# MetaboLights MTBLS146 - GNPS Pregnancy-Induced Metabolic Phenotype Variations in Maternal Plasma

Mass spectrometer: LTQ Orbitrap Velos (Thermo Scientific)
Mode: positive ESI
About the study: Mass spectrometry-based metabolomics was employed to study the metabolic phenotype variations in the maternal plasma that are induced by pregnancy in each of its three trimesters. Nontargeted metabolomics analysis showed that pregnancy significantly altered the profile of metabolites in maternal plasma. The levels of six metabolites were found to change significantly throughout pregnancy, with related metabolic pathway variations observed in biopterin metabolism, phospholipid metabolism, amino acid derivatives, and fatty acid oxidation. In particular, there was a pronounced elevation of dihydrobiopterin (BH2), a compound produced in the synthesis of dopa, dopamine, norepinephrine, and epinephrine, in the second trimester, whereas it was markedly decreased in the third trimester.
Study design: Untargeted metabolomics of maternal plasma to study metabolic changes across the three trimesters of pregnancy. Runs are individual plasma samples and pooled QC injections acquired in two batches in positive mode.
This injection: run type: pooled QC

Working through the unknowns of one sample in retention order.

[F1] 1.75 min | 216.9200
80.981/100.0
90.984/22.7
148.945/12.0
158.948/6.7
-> Reads as inorganic or metal-containing ion.

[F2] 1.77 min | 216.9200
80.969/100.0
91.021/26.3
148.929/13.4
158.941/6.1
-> Reads as inorganic or metal-containing ion.

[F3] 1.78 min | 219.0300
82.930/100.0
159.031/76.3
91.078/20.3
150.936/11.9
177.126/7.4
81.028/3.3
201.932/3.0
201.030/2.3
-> Reads as inorganic or metal-containing ion. A better scan would help confirm this.

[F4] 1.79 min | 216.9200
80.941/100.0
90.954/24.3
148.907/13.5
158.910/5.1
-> Reads as inorganic or metal-containing ion.

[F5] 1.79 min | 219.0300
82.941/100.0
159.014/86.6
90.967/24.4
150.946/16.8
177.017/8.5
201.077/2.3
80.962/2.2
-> Reads as inorganic or metal-containing ion. A better scan would help confirm this.

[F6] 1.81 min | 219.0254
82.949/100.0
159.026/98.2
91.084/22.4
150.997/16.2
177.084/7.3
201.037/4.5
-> Reads as inorganic or metal-containing ion. A better scan would help confirm this.

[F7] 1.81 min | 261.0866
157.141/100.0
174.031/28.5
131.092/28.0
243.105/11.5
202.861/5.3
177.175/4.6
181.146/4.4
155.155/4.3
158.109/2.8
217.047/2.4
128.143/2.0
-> Ion formula C8H18N2NaO4S+; adduct and structure open. A better scan would help confirm this. Some main peaks are unassigned, so the spectrum may be mixed.

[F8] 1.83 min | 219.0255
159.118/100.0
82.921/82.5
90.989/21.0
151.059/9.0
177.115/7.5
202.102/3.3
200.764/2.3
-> Reads as inorganic or metal-containing ion. A better scan would help confirm this.

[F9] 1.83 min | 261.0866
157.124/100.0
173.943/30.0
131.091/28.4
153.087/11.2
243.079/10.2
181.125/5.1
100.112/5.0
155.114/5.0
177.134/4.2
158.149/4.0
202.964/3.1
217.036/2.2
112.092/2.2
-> Ion formula C8H18N2NaO4S+; adduct and structure open. A better scan would help confirm this. Some main peaks are unassigned, so the spectrum may be mixed.

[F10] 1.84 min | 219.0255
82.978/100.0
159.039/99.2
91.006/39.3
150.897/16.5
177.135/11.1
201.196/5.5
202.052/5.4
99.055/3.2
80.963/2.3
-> Reads as inorganic or metal-containing ion. A better scan would help confirm this.

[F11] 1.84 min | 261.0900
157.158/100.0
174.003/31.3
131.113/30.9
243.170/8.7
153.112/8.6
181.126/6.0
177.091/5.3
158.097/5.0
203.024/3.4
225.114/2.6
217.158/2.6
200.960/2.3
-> Ion formula C8H18N2NaO4S+; adduct and structure open. A better scan would help confirm this. Some main peaks are unassigned, so the spectrum may be mixed.

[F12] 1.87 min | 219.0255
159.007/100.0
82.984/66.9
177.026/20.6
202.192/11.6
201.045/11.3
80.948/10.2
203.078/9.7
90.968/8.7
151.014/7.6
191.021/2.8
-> Reads as inorganic or metal-containing ion. A better scan would help confirm this.

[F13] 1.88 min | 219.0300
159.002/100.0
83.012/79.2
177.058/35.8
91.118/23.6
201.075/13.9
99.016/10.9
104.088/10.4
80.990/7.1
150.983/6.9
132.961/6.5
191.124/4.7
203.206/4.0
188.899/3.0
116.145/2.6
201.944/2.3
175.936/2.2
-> Reads as inorganic or metal-containing ion. A better scan would help confirm this.

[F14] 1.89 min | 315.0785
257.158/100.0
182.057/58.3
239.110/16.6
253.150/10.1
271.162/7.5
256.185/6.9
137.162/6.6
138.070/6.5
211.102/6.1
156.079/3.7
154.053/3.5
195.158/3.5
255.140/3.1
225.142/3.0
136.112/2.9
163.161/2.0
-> Best ion formula, uncertain: C10H16N2NaO8+. A better scan would help confirm this. Some main peaks are unassigned, so the spectrum may be mixed.

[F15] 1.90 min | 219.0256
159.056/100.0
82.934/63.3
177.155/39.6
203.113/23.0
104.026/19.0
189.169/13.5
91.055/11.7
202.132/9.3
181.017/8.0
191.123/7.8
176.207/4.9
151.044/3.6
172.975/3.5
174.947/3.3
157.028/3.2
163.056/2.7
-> Reads as inorganic or metal-containing ion. A better scan would help confirm this.

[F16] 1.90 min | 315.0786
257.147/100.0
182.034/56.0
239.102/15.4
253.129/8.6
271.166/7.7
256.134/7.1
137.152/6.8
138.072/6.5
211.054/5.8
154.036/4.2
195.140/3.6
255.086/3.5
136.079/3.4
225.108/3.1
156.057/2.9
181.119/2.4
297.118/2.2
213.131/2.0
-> Best ion formula, uncertain: C10H16N2NaO8+. A better scan would help confirm this. Some main peaks are unassigned, so the spectrum may be mixed.
